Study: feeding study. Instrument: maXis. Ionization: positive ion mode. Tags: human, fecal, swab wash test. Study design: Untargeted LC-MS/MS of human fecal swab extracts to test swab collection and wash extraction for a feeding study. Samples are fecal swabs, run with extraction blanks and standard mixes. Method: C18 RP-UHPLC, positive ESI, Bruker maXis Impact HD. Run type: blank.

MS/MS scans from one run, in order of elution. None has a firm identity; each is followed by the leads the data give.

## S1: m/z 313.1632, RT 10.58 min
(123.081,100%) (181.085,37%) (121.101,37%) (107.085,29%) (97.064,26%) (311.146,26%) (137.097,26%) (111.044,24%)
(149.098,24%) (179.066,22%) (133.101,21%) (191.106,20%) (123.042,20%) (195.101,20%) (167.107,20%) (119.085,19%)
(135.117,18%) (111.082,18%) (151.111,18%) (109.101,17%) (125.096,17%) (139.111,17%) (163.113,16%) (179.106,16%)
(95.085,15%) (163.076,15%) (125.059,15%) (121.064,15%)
Best ion formula, uncertain: C14H26NaO6+. This ion alone may not settle the call. Confidence 0.67.
Peak formulas, by exact mass: 167.107: C10H15O2+; 163.113: C11H15O+; 163.076: C10H11O2+; 149.098: C10H13O+; 135.117: C10H15+; 133.101: C10H13+; 125.096: C8H13O+; 121.101: C9H13+; 119.085: C9H11+; 111.082: C7H11O+; 111.044: C6H7O2+; 109.101: C8H13+; 107.085: C8H11+; 97.064: C6H9O+; 95.085: C7H11+

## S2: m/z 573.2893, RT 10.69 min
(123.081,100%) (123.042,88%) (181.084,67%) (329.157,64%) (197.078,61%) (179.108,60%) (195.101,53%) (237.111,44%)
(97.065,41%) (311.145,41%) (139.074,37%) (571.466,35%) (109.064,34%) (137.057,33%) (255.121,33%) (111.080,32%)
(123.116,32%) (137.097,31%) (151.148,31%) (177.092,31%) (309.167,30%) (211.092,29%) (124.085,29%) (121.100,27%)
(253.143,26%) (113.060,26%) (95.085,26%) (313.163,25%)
Tentative formulas, best first: C26H46NaO12+ 0.12.

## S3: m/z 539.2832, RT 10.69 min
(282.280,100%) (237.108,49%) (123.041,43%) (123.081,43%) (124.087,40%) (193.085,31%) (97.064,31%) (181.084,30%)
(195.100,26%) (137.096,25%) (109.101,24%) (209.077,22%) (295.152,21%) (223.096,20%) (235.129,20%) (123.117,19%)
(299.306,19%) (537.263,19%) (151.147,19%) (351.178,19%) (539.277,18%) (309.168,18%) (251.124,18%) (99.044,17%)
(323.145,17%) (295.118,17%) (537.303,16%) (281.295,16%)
Small ions: 123.117 C9H15+.

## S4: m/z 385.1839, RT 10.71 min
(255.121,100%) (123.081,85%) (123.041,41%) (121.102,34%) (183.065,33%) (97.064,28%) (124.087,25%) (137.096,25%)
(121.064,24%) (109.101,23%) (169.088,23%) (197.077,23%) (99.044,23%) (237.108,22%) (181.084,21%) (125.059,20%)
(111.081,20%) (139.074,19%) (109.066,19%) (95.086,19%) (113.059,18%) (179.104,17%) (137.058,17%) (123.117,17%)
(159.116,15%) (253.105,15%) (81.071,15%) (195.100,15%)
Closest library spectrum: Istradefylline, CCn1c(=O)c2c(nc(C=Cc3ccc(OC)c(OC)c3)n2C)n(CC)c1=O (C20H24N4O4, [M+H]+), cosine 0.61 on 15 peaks; too weak to name it. Tentative formulas, best first: C17H30NaO8+ 0.09. Small ions: 123.117 C9H15+, 121.102 C9H13+, 81.071 C6H9+.

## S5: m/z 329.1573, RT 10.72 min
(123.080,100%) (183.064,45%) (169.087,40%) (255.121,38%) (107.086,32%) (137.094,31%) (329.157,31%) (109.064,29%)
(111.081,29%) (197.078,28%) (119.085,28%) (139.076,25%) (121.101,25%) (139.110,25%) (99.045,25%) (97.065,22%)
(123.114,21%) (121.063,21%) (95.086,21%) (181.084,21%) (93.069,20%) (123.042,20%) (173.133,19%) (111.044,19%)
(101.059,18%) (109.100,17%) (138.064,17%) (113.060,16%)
Small ions: 173.133 C13H17+, 95.086 C7H11+.

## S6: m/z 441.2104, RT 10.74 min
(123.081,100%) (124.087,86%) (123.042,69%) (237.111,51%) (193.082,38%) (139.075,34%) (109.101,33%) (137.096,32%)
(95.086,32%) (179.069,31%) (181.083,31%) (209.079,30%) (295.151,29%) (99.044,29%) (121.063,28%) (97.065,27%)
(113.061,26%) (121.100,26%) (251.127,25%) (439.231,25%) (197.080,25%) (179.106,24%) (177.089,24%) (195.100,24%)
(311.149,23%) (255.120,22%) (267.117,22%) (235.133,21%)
Tentative formulas, best first: C20H34NaO9+ 0.14. Small ions: 113.061 C6H9O2+, 95.086 C7H11+.

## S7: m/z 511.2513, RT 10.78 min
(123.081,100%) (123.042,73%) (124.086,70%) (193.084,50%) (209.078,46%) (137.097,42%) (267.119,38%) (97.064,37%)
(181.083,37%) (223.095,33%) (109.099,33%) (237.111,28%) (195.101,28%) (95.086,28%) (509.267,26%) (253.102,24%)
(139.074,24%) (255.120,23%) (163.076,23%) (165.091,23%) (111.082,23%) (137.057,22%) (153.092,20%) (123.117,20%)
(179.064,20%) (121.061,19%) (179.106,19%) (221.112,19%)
Tentative formulas, best first: C24H40NaO10+ 0.11. Small ions: 123.117 C9H15+, 111.082 C7H11O+, 95.086 C7H11+.

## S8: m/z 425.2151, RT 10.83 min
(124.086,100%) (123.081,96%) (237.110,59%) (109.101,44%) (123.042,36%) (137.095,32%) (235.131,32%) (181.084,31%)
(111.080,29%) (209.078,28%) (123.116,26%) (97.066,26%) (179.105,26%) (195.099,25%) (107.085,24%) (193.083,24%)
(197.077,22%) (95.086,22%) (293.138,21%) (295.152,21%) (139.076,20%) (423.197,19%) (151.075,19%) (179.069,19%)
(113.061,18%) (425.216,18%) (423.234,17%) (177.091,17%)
Best ion formula, uncertain: C20H34NaO8+. The call may need more than this one scan. Confidence 0.68.
Peak formulas, by exact mass: 425.216: precursor; 293.138: C14H22NaO5+; 151.075: C9H11O2+; 139.076: C8H11O2+; 113.061: C6H9O2+; 111.080: C7H11O+; 109.101: C8H13+; 107.085: C8H11+; 97.066: C6H9O+; 95.086: C7H11+

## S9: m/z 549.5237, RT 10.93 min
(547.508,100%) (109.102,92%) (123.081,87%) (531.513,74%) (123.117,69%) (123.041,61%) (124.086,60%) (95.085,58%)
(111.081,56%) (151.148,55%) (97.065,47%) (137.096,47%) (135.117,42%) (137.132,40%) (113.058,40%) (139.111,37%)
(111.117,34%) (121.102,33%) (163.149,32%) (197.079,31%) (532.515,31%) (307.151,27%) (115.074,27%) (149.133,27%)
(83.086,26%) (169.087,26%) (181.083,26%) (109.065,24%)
Precursor loses H2O to 531.513. Small ions: 163.149 C12H19+, 135.117 C10H15+, 123.117 C9H15+, 121.102 C9H13+, 111.117 C8H15+, 109.102 C8H13+, 83.086 C6H11+.

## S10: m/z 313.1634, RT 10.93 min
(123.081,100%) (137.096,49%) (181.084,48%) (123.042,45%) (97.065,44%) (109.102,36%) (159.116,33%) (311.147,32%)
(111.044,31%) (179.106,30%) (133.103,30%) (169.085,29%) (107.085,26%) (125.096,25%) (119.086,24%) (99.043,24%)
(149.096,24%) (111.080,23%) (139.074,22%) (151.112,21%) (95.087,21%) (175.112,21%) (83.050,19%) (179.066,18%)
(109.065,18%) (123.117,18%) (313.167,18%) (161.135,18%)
Tentative formulas, best first: C16H25O6+ 0.63. Top candidate: [M+H]+ of C16H24O6. If C16H25O6+: fragments: 179.106 C11H15O2+, 175.112 C12H15O+, 169.085 C9H13O3+, 159.116 C12H15+, 151.112 C10H15O+, 149.096 C10H13O+, 139.074 C8H11O2+, 133.103 C10H13+, 125.096 C8H13O+, 123.117 C9H15+, 119.086 C9H11+, 111.080 C7H11O+, 111.044 C6H7O2+, 109.102 C8H13+, 109.065 C7H9O+, 107.085 C8H11+, 99.043 C5H7O2+, 97.065 C6H9O+, 95.087 C7H11+, 83.050 C5H7O+. Precursor loses C6H10O5 to 151.112.

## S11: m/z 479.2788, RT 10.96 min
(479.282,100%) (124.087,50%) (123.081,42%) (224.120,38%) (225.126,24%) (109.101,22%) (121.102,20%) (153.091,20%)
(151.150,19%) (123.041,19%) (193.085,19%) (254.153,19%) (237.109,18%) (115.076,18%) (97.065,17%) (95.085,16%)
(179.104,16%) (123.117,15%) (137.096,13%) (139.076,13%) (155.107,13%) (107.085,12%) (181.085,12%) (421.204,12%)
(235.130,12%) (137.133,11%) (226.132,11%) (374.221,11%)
Small ions: 137.133 C10H17+, 121.102 C9H13+.

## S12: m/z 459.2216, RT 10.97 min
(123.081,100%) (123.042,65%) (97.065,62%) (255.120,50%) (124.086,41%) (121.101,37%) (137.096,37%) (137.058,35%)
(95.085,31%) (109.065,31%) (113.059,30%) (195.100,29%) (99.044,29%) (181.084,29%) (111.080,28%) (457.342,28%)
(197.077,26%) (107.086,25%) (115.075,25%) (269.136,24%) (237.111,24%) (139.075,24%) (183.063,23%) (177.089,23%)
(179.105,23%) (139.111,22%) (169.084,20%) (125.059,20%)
Small ions: 107.086 C8H11+.

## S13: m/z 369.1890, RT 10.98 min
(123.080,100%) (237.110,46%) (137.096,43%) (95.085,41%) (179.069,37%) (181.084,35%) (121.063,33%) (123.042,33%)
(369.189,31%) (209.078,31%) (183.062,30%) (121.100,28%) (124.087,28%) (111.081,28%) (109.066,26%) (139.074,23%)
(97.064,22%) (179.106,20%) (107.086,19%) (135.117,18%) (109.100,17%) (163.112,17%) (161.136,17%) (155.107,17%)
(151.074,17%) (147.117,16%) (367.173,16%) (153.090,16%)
Tentative formulas, best first: C17H30NaO7+ 0.15.

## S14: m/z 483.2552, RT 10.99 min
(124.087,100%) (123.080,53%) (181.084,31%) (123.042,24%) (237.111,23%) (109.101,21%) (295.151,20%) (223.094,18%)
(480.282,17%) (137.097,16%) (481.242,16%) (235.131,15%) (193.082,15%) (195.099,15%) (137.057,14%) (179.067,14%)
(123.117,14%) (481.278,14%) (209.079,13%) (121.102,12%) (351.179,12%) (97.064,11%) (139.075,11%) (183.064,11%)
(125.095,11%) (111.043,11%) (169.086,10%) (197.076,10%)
Tentative formulas, best first: C23H40NaO9+ 0.11; C20H39N2O11+ 0.08. Small ions: 123.117 C9H15+, 121.102 C9H13+.

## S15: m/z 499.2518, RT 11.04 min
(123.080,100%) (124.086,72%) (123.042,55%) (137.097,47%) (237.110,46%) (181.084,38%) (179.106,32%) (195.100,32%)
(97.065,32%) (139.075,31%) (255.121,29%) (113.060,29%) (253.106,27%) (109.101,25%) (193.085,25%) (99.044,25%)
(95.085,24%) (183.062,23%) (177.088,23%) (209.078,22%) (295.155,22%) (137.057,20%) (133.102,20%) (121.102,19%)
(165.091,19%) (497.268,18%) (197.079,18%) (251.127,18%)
Best ion formula, uncertain: C23H40NaO10+. Confidence 0.56.
Peak formulas, by exact mass: 165.091: C10H13O2+; 139.075: C8H11O2+; 133.102: C10H13+; 121.102: C9H13+; 113.060: C6H9O2+; 109.101: C8H13+; 99.044: C5H7O2+; 97.065: C6H9O+; 95.085: C7H11+
